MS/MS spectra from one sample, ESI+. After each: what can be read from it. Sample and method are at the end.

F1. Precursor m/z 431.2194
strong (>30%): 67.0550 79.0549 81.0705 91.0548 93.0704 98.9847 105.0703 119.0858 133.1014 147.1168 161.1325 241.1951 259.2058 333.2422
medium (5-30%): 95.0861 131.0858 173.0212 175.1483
Probably LPA 18:4, C21H35O7P, as [M+H]+. Energy setting: 27.5.
Peak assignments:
- m/z 67.0550 C5H7+
- m/z 79.0549 C6H7+
- m/z 81.0705 C6H9+
- m/z 91.0548 C7H7+
- m/z 93.0704 C7H9+
- m/z 95.0861 C7H11+
- m/z 98.9847 H4O4P+
- m/z 105.0703 C8H9+
- m/z 119.0858 C9H11+
- m/z 131.0858 C10H11+
- m/z 133.1014 C10H13+
- m/z 147.1168 C11H15+
- m/z 161.1325 C12H17+
- m/z 173.0212 C3H10O6P+
- m/z 175.1483 C13H19+
- m/z 241.1951 C18H25+
- m/z 259.2058 C18H27O+

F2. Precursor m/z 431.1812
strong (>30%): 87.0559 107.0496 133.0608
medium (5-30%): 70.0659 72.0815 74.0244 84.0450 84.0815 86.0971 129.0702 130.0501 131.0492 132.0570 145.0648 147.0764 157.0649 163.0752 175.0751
Tentative composition C22H27N2O7+. Energy setting: 27.5.
Peak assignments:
- m/z 70.0659 C4H8N+
- m/z 72.0815 C4H10N+
- m/z 74.0244 C2H4NO2+
- m/z 84.0450 C4H6NO+
- m/z 84.0815 C5H10N+
- m/z 86.0971 C5H12N+
- m/z 87.0559 C3H7N2O+
- m/z 107.0496 C7H7O+
- m/z 129.0702 C10H9+
- m/z 130.0501 C5H8NO3+
- m/z 131.0492 C9H7O+
- m/z 133.0608 C4H9N2O3+
- m/z 145.0648 C10H9O+
- m/z 147.0764 C5H11N2O3+
- m/z 157.0649 C11H9O+
- m/z 163.0752 C10H11O2+
- m/z 175.0751 C11H11O2+

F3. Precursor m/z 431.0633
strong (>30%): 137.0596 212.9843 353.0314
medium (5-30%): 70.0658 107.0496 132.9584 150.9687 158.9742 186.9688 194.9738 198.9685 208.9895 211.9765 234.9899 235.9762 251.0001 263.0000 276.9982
Mass differences fit C6H12O6 to 251.0001. Low-mass fragments fit 107.0496 C7H7O+, 70.0658 C4H8N+. Candidate ion formulas, none certain: C15H22NaO9P2+, score 0.13. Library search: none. Energy setting: 27.5.

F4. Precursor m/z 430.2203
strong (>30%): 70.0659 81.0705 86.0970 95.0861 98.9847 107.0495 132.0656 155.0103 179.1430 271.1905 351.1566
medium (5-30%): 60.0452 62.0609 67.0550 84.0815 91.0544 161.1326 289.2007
Candidate ion formulas, none certain: C17H37NO9P+, score 0.62; C22H33NNaO6+, score 0.17. If right, neutral C17H36NO9P, [M+H]+. Under C17H37NO9P+: assigned ions: 351.1566 C15H28O7P+, 271.1905 C15H27O4+, 179.1430 C12H19O+, 161.1326 C12H17+, 155.0103 C3H8O5P+, 132.0656 C5H10NO3+, 107.0495 C7H7O+, 98.9847 H4O4P+, 95.0861 C7H11+, 91.0544 C7H7+, 86.0970 C5H12N+, 84.0815 C5H10N+, 81.0705 C6H9+, 70.0659 C4H8N+, 67.0550 C5H7+, 62.0609 C2H8NO+, 60.0452 C2H6NO+. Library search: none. Energy setting: 27.5.

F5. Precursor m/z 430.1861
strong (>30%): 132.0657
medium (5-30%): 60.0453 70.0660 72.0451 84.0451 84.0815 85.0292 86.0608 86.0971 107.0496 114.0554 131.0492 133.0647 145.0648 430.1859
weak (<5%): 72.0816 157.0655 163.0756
Candidate ion formulas, none certain: C23H28NO7+, score 0.71. If right, neutral C23H27NO7, [M+H]+. Under C23H28NO7+: main product ions: 163.0756 C10H11O2+, 157.0655 C11H9O+, 145.0648 C10H9O+, 133.0647 C9H9O+, 132.0657 C5H10NO3+, 131.0492 C9H7O+, 114.0554 C5H8NO2+, 107.0496 C7H7O+, 86.0971 C5H12N+, 86.0608 C4H8NO+, 85.0292 C4H5O2+, 84.0815 C5H10N+, 84.0451 C4H6NO+, 72.0816 C4H10N+, 72.0451 C3H6NO+, 70.0660 C4H8N+, 60.0453 C2H6NO+. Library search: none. Energy setting: 27.5.

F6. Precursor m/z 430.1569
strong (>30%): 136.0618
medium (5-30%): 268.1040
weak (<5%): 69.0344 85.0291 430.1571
[M+H]+ of C16H23N5O9; a weak lead is Nc1ncnc2c1ncn2C1OC(CO)C(OC2OC(CO)C(O)C(O)C2O)C1O or something close to it. Likely class: Purine nucleosides. Energy setting: 27.5.
Candidates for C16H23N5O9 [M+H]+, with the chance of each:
- 24% Nc1ncnc2c1ncn2C1OC(CO)C(OC2OC(CO)C(O)C(O)C2O)C1O
- 7% Nc1ncnc2c1ncn2C1OC(COC2OC(CO)C(O)C(O)C2O)C(O)C1O (in silico)
- 69% other
Peak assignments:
- m/z 136.0618 C5H6N5+
- m/z 430.1571 C16H24N5O9+ precursor

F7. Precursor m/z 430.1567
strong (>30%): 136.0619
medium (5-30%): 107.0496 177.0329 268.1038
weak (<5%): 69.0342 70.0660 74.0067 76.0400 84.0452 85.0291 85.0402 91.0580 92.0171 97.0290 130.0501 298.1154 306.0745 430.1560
[M+H]+ of C16H23N5O9; a weak lead is Nc1ncnc2c1ncn2C1OC(CO)C(OC2OC(CO)C(O)C(O)C2O)C1O or something close to it. Likely class: Purine nucleosides. Energy setting: 27.5.
Candidates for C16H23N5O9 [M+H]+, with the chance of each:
- 24% Nc1ncnc2c1ncn2C1OC(CO)C(OC2OC(CO)C(O)C(O)C2O)C1O
- 7% Nc1ncnc2c1ncn2C1OC(COC2OC(CO)C(O)C(O)C2O)C(O)C1O (in silico)
- 69% other
Peak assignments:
- m/z 107.0496 C7H7O+
- m/z 130.0501 C5H8NO3+
- m/z 136.0619 C5H6N5+
- m/z 430.1560 C16H24N5O9+ precursor

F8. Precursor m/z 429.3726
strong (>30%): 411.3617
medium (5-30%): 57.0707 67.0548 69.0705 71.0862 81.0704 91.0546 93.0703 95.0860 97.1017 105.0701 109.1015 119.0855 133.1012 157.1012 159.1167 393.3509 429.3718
Likely formula C29H48O2 ([M+H]+, ion C29H49O2+). Energy setting: 27.5.

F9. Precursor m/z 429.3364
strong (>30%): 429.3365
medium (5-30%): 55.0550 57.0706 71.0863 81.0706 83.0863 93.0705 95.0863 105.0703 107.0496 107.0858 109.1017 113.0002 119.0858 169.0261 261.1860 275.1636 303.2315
The ion is C28H45O3+. Energy setting: 27.5.
Peak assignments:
- m/z 55.0550 C4H7+
- m/z 57.0706 C4H9+
- m/z 71.0863 C5H11+
- m/z 81.0706 C6H9+
- m/z 83.0863 C6H11+
- m/z 93.0705 C7H9+
- m/z 95.0863 C7H11+
- m/z 105.0703 C8H9+
- m/z 107.0496 C7H7O+
- m/z 107.0858 C8H11+
- m/z 109.1017 C8H13+
- m/z 119.0858 C9H11+
- m/z 261.1860 C17H25O2+
- m/z 429.3365 C28H45O3+ precursor

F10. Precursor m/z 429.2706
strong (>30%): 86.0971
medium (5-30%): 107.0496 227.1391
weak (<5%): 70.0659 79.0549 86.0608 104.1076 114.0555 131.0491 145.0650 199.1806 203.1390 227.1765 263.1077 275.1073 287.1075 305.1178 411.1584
Tentative composition C20H37N4O6+. Energy setting: 27.5.
Peak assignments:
- m/z 86.0971 C5H12N+
- m/z 107.0496 C7H7O+
- m/z 203.1390 C9H19N2O3+
- m/z 227.1391 C11H19N2O3+

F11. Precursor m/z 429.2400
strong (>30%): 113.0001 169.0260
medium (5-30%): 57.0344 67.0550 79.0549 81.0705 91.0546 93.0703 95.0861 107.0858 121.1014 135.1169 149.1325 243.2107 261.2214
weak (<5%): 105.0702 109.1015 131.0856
Candidate ion formulas, none certain: C22H38O6P+, score 0.71. If right, neutral C22H37O6P, [M+H]+. Under C22H38O6P+: fragment formulas: 261.2214 C18H29O+, 243.2107 C18H27+, 169.0260 C4H10O5P+, 149.1325 C11H17+, 135.1169 C10H15+, 131.0856 C10H11+, 121.1014 C9H13+, 113.0001 CH6O4P+, 109.1015 C8H13+, 107.0858 C8H11+, 105.0702 C8H9+, 95.0861 C7H11+, 93.0703 C7H9+, 91.0546 C7H7+, 81.0705 C6H9+, 79.0549 C6H7+, 67.0550 C5H7+, 57.0344 C3H5O+. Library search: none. Energy setting: 27.5.

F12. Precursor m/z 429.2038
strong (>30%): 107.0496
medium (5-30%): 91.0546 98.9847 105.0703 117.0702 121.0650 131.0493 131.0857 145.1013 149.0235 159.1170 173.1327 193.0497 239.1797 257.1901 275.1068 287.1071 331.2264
Low-mass fragments fit 173.1327 C13H17+, 159.1170 C12H15+, 145.1013 C11H13+, 131.0857 C10H11+, 121.0650 C8H9O+, 117.0702 C9H9+, 107.0496 C7H7O+, 105.0703 C8H9+, 91.0546 C7H7+. Candidate ion formulas, none certain: C26H30NaO4+, score 0.13. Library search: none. Energy setting: 27.5.

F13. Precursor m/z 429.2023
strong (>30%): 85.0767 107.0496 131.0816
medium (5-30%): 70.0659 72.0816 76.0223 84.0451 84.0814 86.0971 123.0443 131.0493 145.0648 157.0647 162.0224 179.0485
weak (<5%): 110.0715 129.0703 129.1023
Low-mass fragments fit 145.0648 C10H9O+, 131.0816 C5H11N2O2+, 123.0443 C7H7O2+, 107.0496 C7H7O+, 86.0971 C5H12N+, 85.0767 C4H9N2+, 84.0814 C5H10N+, 84.0451 C4H6NO+. No formula scored well. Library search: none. Energy setting: 27.5.

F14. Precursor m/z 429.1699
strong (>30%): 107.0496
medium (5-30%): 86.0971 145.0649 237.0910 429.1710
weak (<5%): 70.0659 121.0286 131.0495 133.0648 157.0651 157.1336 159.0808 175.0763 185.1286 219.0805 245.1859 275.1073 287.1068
Low-mass fragments fit 145.0649 C10H9O+, 107.0496 C7H7O+, 86.0971 C5H12N+. Candidate ion formulas, none certain: C19H29N2O7S+, score 0.13. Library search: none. Energy setting: 27.5.

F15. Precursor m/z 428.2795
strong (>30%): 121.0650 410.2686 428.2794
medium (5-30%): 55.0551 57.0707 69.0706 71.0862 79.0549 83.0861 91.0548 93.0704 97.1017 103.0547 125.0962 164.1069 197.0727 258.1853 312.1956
Likely formula C26H37NO4 ([M+H]+, ion C26H38NO4+). Energy setting: 27.5.
Peak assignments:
- m/z 55.0551 C4H7+
- m/z 57.0707 C4H9+
- m/z 69.0706 C5H9+
- m/z 71.0862 C5H11+
- m/z 79.0549 C6H7+
- m/z 83.0861 C6H11+
- m/z 91.0548 C7H7+
- m/z 93.0704 C7H9+
- m/z 97.1017 C7H13+
- m/z 103.0547 C8H7+
- m/z 121.0650 C8H9O+
- m/z 125.0962 C8H13O+
- m/z 164.1069 C10H14NO+
- m/z 258.1853 C17H24NO+
- m/z 428.2794 C26H38NO4+ precursor

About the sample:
Study organism: Cucurbita moschata
Mass spectrometer: Q Exactive
Project: Reference metabolome of Cucurbita moschata, several tissues, redundant spectra removed
